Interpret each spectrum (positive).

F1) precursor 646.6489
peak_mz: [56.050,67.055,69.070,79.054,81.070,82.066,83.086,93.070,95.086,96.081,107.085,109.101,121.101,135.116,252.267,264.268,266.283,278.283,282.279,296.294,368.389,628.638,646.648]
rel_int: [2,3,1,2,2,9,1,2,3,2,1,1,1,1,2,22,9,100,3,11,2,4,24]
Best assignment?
The ion is C43H84NO2+. Eluted at 901 s.

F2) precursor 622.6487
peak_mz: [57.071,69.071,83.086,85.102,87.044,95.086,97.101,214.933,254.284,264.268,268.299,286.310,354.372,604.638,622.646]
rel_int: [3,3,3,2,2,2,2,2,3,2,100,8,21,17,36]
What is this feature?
Likely formula C41H83NO2 ([M+H]+, ion C41H84NO2+). Eluted at 902 s.

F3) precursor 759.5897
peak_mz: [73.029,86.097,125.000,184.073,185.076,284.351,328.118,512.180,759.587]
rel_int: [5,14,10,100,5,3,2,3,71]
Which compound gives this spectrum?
By mass alone: 86.097 C5H12N+, 73.029 C3H5O2+. Eluted at 904 s.

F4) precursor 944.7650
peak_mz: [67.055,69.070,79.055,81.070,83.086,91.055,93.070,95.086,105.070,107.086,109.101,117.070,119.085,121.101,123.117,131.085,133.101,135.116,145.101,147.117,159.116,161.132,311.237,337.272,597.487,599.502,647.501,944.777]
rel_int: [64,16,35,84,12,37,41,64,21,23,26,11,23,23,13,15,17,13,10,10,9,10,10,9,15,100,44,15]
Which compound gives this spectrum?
Best ion formula, uncertain: C59H103NNaO6+. This ion alone may not settle the call. Eluted at 910 s.
Peak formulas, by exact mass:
944.777 = C59H103NNaO6+ precursor
647.501 = C41H68NaO4+
599.502 = C37H68NaO4+
337.272 = C19H38NaO3+
311.237 = C22H31O+
161.132 = C12H17+
159.116 = C12H15+
147.117 = C11H15+
145.101 = C11H13+
135.116 = C10H15+
133.101 = C10H13+
131.085 = C10H11+
123.117 = C9H15+
121.101 = C9H13+
119.085 = C9H11+
117.070 = C9H9+
109.101 = C8H13+
107.086 = C8H11+
105.070 = C8H9+
95.086 = C7H11+
93.070 = C7H9+
91.055 = C7H7+
83.086 = C6H11+
81.070 = C6H9+
79.055 = C6H7+
69.070 = C5H9+
67.055 = C5H7+

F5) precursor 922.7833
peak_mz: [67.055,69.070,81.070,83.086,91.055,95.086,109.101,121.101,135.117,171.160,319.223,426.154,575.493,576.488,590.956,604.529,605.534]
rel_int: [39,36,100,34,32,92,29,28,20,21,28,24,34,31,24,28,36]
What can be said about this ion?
Best ion formula, uncertain: C59H104NO6+. Eluted at 912 s.
Peak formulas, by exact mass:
604.529 = C38H70NO4+
575.493 = C36H65NO4+•
135.117 = C10H15+
121.101 = C9H13+
109.101 = C8H13+
95.086 = C7H11+
91.055 = C7H7+
83.086 = C6H11+
81.070 = C6H9+
69.070 = C5H9+
67.055 = C5H7+

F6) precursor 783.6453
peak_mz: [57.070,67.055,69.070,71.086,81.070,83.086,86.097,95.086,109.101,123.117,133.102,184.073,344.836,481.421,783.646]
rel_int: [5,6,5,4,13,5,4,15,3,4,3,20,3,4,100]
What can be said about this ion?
By mass alone: 123.117 C9H15+, 95.086 C7H11+, 86.097 C5H12N+, 83.086 C6H11+, 81.070 C6H9+, 71.086 C5H11+, 69.070 C5H9+, 67.055 C5H7+, 57.070 C4H9+. Eluted at 918 s.

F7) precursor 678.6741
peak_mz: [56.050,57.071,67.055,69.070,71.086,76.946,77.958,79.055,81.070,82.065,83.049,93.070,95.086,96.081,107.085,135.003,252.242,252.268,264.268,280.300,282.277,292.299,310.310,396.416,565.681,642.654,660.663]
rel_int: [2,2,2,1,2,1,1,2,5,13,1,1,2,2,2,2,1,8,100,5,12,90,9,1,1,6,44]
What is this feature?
The ion is C44H88NO3+. Eluted at 919 s.

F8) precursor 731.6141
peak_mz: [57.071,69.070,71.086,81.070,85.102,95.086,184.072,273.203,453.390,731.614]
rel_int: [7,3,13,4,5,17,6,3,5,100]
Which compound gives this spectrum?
By mass alone: 95.086 C7H11+, 85.102 C6H13+, 81.070 C6H9+, 71.086 C5H11+, 69.070 C5H9+. Eluted at 919 s.

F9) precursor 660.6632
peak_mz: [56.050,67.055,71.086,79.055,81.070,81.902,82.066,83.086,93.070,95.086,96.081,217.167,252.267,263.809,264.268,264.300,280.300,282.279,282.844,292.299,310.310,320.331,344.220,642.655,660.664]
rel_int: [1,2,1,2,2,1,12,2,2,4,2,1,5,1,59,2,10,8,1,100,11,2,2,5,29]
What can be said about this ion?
The ion is C44H86NO2+. Eluted at 921 s.

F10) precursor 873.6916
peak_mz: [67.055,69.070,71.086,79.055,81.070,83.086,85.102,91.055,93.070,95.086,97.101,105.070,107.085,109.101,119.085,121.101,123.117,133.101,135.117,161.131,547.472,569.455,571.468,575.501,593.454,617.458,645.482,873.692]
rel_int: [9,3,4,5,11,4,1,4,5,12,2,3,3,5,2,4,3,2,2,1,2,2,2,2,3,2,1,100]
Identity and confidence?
Best ion formula, uncertain: C55H94NaO6+. Eluted at 923 s.
Peak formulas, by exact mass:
873.692 = C55H94NaO6+ precursor
593.454 = C37H62NaO4+
575.501 = C35H68NaO4+
571.468 = C35H64NaO4+
569.455 = C35H62NaO4+
135.117 = C10H15+
133.101 = C10H13+
123.117 = C9H15+
121.101 = C9H13+
119.085 = C9H11+
109.101 = C8H13+
107.085 = C8H11+
105.070 = C8H9+
97.101 = C7H13+
95.086 = C7H11+
93.070 = C7H9+
91.055 = C7H7+
85.102 = C6H13+
83.086 = C6H11+
81.070 = C6H9+
79.055 = C6H7+
71.086 = C5H11+
69.070 = C5H9+
67.055 = C5H7+

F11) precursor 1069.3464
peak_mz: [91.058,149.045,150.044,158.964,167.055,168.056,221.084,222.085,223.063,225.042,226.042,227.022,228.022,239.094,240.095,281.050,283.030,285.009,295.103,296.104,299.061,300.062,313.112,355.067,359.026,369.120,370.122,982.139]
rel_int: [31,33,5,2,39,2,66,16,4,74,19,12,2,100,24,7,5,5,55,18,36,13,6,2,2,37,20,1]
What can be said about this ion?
Likely siloxane background ion. Eluted at 925 s.

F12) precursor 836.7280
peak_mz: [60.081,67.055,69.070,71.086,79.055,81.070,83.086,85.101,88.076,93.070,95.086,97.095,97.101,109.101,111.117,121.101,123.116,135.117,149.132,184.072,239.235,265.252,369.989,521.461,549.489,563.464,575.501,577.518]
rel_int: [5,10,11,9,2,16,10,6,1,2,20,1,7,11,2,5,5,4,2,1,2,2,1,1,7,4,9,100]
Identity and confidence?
By mass alone: 121.101 C9H13+, 109.101 C8H13+, 97.101 C7H13+, 95.086 C7H11+, 85.101 C6H13+, 83.086 C6H11+, 81.070 C6H9+, 71.086 C5H11+, 69.070 C5H9+, 67.055 C5H7+, 60.081 C3H10N+. Eluted at 926 s.

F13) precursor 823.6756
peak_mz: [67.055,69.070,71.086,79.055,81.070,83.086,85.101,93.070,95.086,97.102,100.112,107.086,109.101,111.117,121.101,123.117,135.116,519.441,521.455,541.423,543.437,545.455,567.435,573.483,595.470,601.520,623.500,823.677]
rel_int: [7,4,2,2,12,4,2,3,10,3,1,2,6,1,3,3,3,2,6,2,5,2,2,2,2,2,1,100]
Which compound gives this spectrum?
Best ion formula, uncertain: C51H92NaO6+. Eluted at 928 s.
Peak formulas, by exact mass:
823.677 = C51H92NaO6+ precursor
623.500 = C39H68NaO4+
601.520 = C39H69O4+
595.470 = C37H64NaO4+
545.455 = C33H62NaO4+
543.437 = C33H60NaO4+
541.423 = C33H58NaO4+
135.116 = C10H15+
123.117 = C9H15+
121.101 = C9H13+
111.117 = C8H15+
109.101 = C8H13+
107.086 = C8H11+
97.102 = C7H13+
95.086 = C7H11+
93.070 = C7H9+
85.101 = C6H13+
83.086 = C6H11+
81.070 = C6H9+
79.055 = C6H7+
71.086 = C5H11+
69.070 = C5H9+
67.055 = C5H7+

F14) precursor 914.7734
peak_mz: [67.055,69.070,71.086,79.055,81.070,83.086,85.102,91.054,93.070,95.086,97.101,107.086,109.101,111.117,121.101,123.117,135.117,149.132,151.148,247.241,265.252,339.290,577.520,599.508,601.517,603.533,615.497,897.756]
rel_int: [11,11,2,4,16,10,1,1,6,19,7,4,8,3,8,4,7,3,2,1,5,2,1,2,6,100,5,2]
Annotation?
Best ion formula, uncertain: C57H104NO7+. Eluted at 934 s.
Peak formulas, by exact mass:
615.497 = C39H67O5+
603.533 = C39H71O4+
135.117 = C10H15+
121.101 = C9H13+
109.101 = C8H13+
97.101 = C7H13+
95.086 = C7H11+
93.070 = C7H9+
83.086 = C6H11+
81.070 = C6H9+
79.055 = C6H7+
69.070 = C5H9+
67.055 = C5H7+

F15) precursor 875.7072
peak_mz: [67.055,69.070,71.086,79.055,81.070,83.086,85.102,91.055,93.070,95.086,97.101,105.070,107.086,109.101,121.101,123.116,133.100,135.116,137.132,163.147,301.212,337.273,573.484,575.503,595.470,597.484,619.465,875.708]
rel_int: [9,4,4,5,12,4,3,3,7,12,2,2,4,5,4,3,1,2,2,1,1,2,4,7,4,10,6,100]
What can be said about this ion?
Best ion formula, uncertain: C55H96NaO6+. Eluted at 936 s.
Peak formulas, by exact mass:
875.708 = C55H96NaO6+ precursor
595.470 = C37H64NaO4+
573.484 = C35H66NaO4+
137.132 = C10H17+
135.116 = C10H15+
123.116 = C9H15+
121.101 = C9H13+
109.101 = C8H13+
107.086 = C8H11+
105.070 = C8H9+
97.101 = C7H13+
95.086 = C7H11+
93.070 = C7H9+
91.055 = C7H7+
85.102 = C6H13+
83.086 = C6H11+
81.070 = C6H9+
79.055 = C6H7+
71.086 = C5H11+
69.070 = C5H9+
67.055 = C5H7+

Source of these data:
Sample origin: Homo sapiens
Instrument: Q-Exactive HF
Time: before training
Treatment: before mindfulness training (control)
Dataset: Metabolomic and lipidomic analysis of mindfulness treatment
